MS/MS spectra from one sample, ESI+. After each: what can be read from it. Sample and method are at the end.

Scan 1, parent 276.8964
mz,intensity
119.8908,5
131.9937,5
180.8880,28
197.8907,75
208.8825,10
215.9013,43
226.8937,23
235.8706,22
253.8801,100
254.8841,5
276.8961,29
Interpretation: Likely inorganic or metal-containing ion. (p = 0.80). Retention time: 12.2 min.

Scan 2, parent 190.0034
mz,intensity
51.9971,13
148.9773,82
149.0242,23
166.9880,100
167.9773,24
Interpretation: Likely inorganic or metal-containing ion. (p = 0.80). Retention time: 12.2 min.

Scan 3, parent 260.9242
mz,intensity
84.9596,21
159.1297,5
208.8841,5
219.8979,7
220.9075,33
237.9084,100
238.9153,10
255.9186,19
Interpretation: Likely inorganic or metal-containing ion. (p = 0.80). Retention time: 12.2 min.

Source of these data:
MS platform: Q Exactive
Method: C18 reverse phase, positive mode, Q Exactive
Run type: blank
Project: CMI - SEED - Cecum Metabolomics
Repository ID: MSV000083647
